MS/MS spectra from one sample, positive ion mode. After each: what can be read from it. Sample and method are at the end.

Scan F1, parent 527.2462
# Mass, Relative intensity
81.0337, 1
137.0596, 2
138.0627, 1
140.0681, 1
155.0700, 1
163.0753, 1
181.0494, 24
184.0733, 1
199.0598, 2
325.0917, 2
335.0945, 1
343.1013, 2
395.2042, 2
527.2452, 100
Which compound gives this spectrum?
Tentative composition C24H40NaO11+. Observed at 3.4 min.
Fragment ions: 137.0596 C8H9O2+; 155.0700 C8H11O3+; 181.0494 C9H9O4+; 199.0598 C9H11O5+; 335.0945 C11H20NaO10+; 343.1013 C15H19O9+; 395.2042 C19H32NaO7+; 527.2452 precursor

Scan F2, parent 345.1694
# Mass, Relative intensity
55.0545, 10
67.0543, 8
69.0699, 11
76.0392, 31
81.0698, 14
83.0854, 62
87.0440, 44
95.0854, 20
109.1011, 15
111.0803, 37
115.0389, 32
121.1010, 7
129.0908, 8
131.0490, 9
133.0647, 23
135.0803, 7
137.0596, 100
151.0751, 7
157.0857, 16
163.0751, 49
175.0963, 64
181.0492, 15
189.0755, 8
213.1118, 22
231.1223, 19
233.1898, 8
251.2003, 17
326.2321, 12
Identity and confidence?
C20H25O5+; most likely C20H24O5 as [M+H]+. No structure assigned. Observed at 3.7 min.
Fragment ions: 55.0545 C4H7+; 67.0543 C5H7+; 69.0699 C5H9+; 81.0698 C6H9+; 83.0854 C6H11+; 87.0440 C4H7O2+; 95.0854 C7H11+; 109.1011 C8H13+; 111.0803 C7H11O+; 115.0389 C5H7O3+; 121.1010 C9H13+; 129.0908 C7H13O2+; 131.0490 C9H7O+; 133.0647 C9H9O+; 135.0803 C9H11O+; 137.0596 C8H9O2+; 151.0751 C9H11O2+; 157.0857 C8H13O3+; 163.0751 C10H11O2+; 175.0963 C8H15O4+; 181.0492 C9H9O4+; 189.0755 C8H13O5+; 213.1118 C11H17O4+; 231.1223 C11H19O5+
Candidates for C20H26O6 [M+H-H2O]+, with the chance of each: 0.08 Secoisolariciresinol, COc1cc(CC(CO)C(CO)Cc2ccc(O)c(OC)c2)ccc1O; 0.03 Ligraminol E, COc1cc(CC(CO)Oc2ccc(CCCO)cc2OC)ccc1O; 0.89 none of these

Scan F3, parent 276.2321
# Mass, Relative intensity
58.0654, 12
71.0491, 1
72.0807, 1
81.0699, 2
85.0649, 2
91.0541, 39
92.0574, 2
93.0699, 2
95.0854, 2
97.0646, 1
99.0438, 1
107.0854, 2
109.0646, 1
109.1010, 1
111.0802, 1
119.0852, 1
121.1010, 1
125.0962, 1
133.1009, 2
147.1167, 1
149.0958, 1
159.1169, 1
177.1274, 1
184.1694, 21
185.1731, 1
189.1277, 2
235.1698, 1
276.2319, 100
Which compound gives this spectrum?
C18H30NO+; most likely C18H30NO as [M]+. No structure assigned. Observed at 3.9 min.
Fragment ions: 58.0654 C3H8N+; 81.0699 C6H9+; 85.0649 C5H9O+; 91.0541 C7H7+; 95.0854 C7H11+; 107.0854 C8H11+; 133.1009 C10H13+; 184.1694 C11H22NO+; 189.1277 C13H17O+; 276.2319 precursor
Candidates for C18H30NO [M]+, with the chance of each: 0.21 CC(=O)CCCCCCC[N+](C)(C)Cc1ccccc1 (in silico); 0.79 none of these

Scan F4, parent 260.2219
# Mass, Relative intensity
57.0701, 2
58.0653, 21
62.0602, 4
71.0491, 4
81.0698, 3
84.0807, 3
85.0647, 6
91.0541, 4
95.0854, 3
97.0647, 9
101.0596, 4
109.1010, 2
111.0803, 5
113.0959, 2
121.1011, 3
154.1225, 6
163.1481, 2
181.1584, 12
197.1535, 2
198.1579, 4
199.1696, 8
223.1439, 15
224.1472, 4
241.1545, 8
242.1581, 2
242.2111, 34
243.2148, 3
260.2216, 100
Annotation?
C14H30NO3+; most likely C14H29NO3 as [M+H]+. No structure assigned. Observed at 3.3 min.
Fragment ions: 57.0701 C4H9+; 58.0653 C3H8N+; 62.0602 C2H8NO+; 71.0491 C4H7O+; 81.0698 C6H9+; 84.0807 C5H10N+; 85.0647 C5H9O+; 91.0541 C7H7+; 95.0854 C7H11+; 97.0647 C6H9O+; 101.0596 C5H9O2+; 109.1010 C8H13+; 111.0803 C7H11O+; 113.0959 C7H13O+; 121.1011 C9H13+; 163.1481 C12H19+; 181.1584 C12H21O+; 197.1535 C12H21O2+; 199.1696 C12H23O2+; 242.2111 C14H28NO2+; 260.2216 precursor

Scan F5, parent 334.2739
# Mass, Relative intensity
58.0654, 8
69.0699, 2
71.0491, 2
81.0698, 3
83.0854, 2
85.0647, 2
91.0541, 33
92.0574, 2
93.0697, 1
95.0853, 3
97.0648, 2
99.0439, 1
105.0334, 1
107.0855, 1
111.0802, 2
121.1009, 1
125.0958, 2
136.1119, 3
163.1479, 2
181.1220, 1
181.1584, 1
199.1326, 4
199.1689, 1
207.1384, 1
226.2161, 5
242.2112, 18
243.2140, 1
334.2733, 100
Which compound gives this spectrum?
C21H36NO2+; most likely C21H36NO2 as [M]+. No structure assigned. Observed at 3.6 min.
Fragment ions: 58.0654 C3H8N+; 69.0699 C5H9+; 71.0491 C4H7O+; 81.0698 C6H9+; 83.0854 C6H11+; 85.0647 C5H9O+; 91.0541 C7H7+; 95.0853 C7H11+; 97.0648 C6H9O+; 99.0439 C5H7O2+; 107.0855 C8H11+; 111.0802 C7H11O+; 125.0958 C8H13O+; 136.1119 C9H14N+; 163.1479 C12H19+; 181.1220 C11H17O2+; 226.2161 C14H28NO+; 242.2112 C14H28NO2+; 334.2733 precursor
Candidates for C21H36NO2 [M]+, with the chance of each: 0.22 C[N+](C)(CCCCCCCCCCCC(=O)O)Cc1ccccc1 (in silico); 0.78 none of these

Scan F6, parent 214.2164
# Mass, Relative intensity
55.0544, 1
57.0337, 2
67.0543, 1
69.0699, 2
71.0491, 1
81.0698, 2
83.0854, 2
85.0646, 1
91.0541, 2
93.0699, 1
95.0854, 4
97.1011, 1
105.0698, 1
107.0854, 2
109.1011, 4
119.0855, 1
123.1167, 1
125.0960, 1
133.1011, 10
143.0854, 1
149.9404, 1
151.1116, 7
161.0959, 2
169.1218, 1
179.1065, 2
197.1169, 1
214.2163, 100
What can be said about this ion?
The ion is C13H28NO+. This scan alone may not settle the call. Observed at 3.8 min.

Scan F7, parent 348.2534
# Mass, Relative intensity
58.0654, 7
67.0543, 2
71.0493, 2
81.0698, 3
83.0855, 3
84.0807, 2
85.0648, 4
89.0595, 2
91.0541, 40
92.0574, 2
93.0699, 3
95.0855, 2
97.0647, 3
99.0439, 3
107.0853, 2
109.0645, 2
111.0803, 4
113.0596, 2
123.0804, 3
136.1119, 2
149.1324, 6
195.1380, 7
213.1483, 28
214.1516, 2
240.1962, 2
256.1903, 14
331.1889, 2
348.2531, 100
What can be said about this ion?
Tentative composition C21H34NO3+. This scan alone may not settle the call. Observed at 3.7 min.
Fragment ions: 58.0654 C3H8N+; 67.0543 C5H7+; 71.0493 C4H7O+; 81.0698 C6H9+; 83.0855 C6H11+; 84.0807 C5H10N+; 85.0648 C5H9O+; 91.0541 C7H7+; 93.0699 C7H9+; 95.0855 C7H11+; 97.0647 C6H9O+; 99.0439 C5H7O2+; 107.0853 C8H11+; 109.0645 C7H9O+; 111.0803 C7H11O+; 113.0596 C6H9O2+; 123.0804 C8H11O+; 136.1119 C9H14N+; 149.1324 C11H17+; 195.1380 C12H19O2+; 213.1483 C12H21O3+; 240.1962 C14H26NO2+; 256.1903 C14H26NO3+; 348.2531 precursor

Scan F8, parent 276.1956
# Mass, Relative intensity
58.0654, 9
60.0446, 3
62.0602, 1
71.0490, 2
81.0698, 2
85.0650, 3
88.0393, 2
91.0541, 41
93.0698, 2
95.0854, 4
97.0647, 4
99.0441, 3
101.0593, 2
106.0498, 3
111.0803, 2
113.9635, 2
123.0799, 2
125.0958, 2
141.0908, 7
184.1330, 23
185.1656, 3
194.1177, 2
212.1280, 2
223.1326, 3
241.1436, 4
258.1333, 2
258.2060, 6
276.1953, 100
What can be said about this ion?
Tentative composition C17H26NO2+. This scan alone may not settle the call. Observed at 2.6 min.
Fragment ions: 58.0654 C3H8N+; 60.0446 C2H6NO+; 71.0490 C4H7O+; 81.0698 C6H9+; 85.0650 C5H9O+; 88.0393 C3H6NO2+; 91.0541 C7H7+; 95.0854 C7H11+; 97.0647 C6H9O+; 99.0441 C5H7O2+; 101.0593 C5H9O2+; 111.0803 C7H11O+; 123.0799 C8H11O+; 125.0958 C8H13O+; 141.0908 C8H13O2+; 184.1330 C10H18NO2+; 194.1177 C11H16NO2+; 276.1953 precursor

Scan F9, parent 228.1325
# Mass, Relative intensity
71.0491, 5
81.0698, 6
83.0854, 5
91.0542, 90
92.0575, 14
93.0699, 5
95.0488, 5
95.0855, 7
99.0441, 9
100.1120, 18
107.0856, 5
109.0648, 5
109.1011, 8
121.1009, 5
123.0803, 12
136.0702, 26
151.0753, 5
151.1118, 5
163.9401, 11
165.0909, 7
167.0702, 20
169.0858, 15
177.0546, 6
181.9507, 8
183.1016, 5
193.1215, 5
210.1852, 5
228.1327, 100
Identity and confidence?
Fragments with one fitting formula: 169.0858 C9H13O3+, 167.0702 C9H11O3+, 151.0753 C9H11O2+, 123.0803 C8H11O+, 109.0648 C7H9O+, 100.1120 C6H14N+, 99.0441 C5H7O2+, 95.0855 C7H11+, 95.0488 C6H7O+, 93.0699 C7H9+, 91.0542 C7H7+, 83.0854 C6H11+, 81.0698 C6H9+, 71.0491 C4H7O+. No confident formula. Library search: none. Observed at 2.7 min.

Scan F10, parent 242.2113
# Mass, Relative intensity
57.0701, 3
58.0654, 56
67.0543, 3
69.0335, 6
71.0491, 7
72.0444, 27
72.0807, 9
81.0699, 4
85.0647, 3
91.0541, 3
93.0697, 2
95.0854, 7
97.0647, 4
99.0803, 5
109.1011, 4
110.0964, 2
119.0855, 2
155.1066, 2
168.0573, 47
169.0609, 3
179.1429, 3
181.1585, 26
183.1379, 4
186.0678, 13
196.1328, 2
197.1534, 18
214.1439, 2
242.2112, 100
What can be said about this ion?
C14H28NO2+; most likely C14H27NO2 as [M+H]+. No structure assigned. Observed at 3.6 min.
Fragment ions: 57.0701 C4H9+; 58.0654 C3H8N+; 67.0543 C5H7+; 69.0335 C4H5O+; 71.0491 C4H7O+; 72.0444 C3H6NO+; 72.0807 C4H10N+; 81.0699 C6H9+; 85.0647 C5H9O+; 91.0541 C7H7+; 93.0697 C7H9+; 95.0854 C7H11+; 97.0647 C6H9O+; 99.0803 C6H11O+; 109.1011 C8H13+; 110.0964 C7H12N+; 179.1429 C12H19O+; 181.1585 C12H21O+; 183.1379 C11H19O2+; 197.1534 C12H21O2+; 242.2112 precursor

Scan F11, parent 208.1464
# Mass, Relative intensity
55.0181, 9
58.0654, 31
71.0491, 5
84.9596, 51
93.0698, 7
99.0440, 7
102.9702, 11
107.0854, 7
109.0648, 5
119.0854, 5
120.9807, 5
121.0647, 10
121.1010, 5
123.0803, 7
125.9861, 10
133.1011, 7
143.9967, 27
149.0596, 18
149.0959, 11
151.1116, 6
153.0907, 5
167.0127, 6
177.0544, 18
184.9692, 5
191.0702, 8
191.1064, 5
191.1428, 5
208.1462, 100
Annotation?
Fragments with one fitting formula: 151.1116 C10H15O+, 149.0959 C10H13O+, 133.1011 C10H13+, 109.0648 C7H9O+, 93.0698 C7H9+, 71.0491 C4H7O+, 58.0654 C3H8N+, 55.0181 C3H3O+. No confident formula. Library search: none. Observed at 3.8 min.

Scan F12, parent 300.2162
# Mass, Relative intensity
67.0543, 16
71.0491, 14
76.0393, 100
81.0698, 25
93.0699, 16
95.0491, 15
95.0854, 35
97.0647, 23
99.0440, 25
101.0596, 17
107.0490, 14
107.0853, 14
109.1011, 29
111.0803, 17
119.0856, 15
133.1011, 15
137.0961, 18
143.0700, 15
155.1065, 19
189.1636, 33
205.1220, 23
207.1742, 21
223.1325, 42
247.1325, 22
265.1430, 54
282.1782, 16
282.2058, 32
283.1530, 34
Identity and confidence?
Tentatively the lipid FA 14:1;O amide of glycine (C16H29NO4, [M+H]+). Observed at 3.7 min.
Fragment ions: 67.0543 C5H7+; 71.0491 C4H7O+; 76.0393 C2H6NO2+; 81.0698 C6H9+; 93.0699 C7H9+; 95.0491 C6H7O+; 95.0854 C7H11+; 97.0647 C6H9O+; 99.0440 C5H7O2+; 101.0596 C5H9O2+; 107.0490 C7H7O+; 107.0853 C8H11+; 109.1011 C8H13+; 111.0803 C7H11O+; 119.0856 C9H11+; 133.1011 C10H13+; 137.0961 C9H13O+; 143.0700 C7H11O3+; 155.1065 C9H15O2+; 189.1636 C14H21+; 205.1220 C13H17O2+; 207.1742 C14H23O+; 223.1325 C13H19O3+; 282.2058 C16H28NO3+

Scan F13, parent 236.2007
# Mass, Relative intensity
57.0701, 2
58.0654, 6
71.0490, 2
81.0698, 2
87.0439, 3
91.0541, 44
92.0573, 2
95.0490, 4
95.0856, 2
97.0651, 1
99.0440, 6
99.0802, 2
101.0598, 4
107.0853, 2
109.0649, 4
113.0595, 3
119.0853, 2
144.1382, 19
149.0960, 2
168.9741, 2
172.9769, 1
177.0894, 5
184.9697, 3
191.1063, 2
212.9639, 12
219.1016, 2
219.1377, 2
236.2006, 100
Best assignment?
C15H26NO+; most likely C15H25NO as [M+H]+. No structure assigned. Class: Benzene and substituted derivatives. Observed at 2.4 min.
Fragment ions: 58.0654 C3H8N+; 81.0698 C6H9+; 91.0541 C7H7+; 95.0490 C6H7O+; 95.0856 C7H11+; 99.0802 C6H11O+; 109.0649 C7H9O+; 119.0853 C9H11+; 144.1382 C8H18NO+; 149.0960 C10H13O+; 236.2006 precursor

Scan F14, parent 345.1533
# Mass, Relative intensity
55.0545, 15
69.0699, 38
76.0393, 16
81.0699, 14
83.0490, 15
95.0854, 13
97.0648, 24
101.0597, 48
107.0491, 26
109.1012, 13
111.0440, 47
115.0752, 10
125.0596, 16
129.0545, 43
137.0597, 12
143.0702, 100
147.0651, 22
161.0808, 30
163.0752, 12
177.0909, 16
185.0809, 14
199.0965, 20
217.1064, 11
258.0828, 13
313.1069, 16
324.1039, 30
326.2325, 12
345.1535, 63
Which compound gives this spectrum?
Tentative composition C16H25O8+. Observed at 3.6 min.
Fragment ions: 55.0545 C4H7+; 69.0699 C5H9+; 81.0699 C6H9+; 83.0490 C5H7O+; 95.0854 C7H11+; 97.0648 C6H9O+; 101.0597 C5H9O2+; 107.0491 C7H7O+; 109.1012 C8H13+; 111.0440 C6H7O2+; 115.0752 C6H11O2+; 125.0596 C7H9O2+; 129.0545 C6H9O3+; 137.0597 C8H9O2+; 143.0702 C7H11O3+; 147.0651 C6H11O4+; 161.0808 C7H13O4+; 163.0752 C10H11O2+; 177.0909 C11H13O2+; 185.0809 C9H13O4+; 199.0965 C10H15O4+; 217.1064 C10H17O5+; 345.1535 precursor

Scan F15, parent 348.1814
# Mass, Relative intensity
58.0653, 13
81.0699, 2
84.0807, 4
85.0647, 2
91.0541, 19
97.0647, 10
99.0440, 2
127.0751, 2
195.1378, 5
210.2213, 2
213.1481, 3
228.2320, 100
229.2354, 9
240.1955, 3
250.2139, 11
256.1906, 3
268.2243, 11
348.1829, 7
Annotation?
Neutral losses: SO3 to 268.2243. Fragments with one fitting formula: 97.0647 C6H9O+, 91.0541 C7H7+, 58.0653 C3H8N+. No confident formula. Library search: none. Observed at 3.8 min.

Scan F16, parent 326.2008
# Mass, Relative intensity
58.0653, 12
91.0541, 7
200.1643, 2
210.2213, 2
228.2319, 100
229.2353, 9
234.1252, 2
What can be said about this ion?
Fragments with one fitting formula: 91.0541 C7H7+, 58.0653 C3H8N+. No confident formula. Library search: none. Observed at 3.8 min.

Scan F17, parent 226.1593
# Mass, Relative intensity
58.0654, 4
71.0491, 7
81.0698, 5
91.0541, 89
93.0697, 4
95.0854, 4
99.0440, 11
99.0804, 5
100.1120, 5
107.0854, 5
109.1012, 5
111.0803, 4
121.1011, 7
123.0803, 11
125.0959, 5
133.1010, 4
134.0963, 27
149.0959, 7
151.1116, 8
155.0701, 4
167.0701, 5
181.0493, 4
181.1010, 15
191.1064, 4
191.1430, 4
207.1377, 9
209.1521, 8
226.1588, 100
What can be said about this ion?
Tentative composition C16H20N+. Observed at 3.2 min.
Fragment ions: 58.0654 C3H8N+; 81.0698 C6H9+; 91.0541 C7H7+; 93.0697 C7H9+; 95.0854 C7H11+; 100.1120 C6H14N+; 107.0854 C8H11+; 109.1012 C8H13+; 121.1011 C9H13+; 133.1010 C10H13+; 134.0963 C9H12N+; 181.1010 C14H13+; 226.1588 precursor

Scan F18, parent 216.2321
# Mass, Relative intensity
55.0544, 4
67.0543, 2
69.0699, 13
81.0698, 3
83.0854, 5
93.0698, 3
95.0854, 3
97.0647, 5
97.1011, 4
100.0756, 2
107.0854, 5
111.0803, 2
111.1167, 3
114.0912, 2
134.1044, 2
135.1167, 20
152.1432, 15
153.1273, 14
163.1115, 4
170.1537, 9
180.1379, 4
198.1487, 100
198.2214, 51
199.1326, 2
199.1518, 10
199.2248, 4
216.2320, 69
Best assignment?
C13H30NO+; most likely C13H29NO as [M+H]+. No structure assigned. Some main peaks are unassigned, so the spectrum may be mixed. Observed at 3.8 min.

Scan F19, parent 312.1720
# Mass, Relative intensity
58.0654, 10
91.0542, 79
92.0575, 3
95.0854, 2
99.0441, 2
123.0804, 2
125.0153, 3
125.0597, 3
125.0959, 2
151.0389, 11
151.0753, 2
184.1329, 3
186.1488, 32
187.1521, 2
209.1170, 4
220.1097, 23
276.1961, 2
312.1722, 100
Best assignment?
Fragments with one fitting formula: 91.0542 C7H7+, 58.0654 C3H8N+. Tentative formulas, best first: C17H27ClNO2+ (score 0.36, explains 93%). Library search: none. Observed at 3.5 min.

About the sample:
Source given for the study: built environment
Mass spectrometer: Q Exactive
Preparation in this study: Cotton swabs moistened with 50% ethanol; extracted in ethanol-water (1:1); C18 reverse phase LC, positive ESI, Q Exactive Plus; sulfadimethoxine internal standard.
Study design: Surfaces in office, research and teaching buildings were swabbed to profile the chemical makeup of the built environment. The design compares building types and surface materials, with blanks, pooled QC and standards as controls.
Run details: method: C18 positive ESI Q Exactive Plus; material: metal surface swab; extract: 50% ethanol; setting: research building; surface location: door_handle_lab
Study: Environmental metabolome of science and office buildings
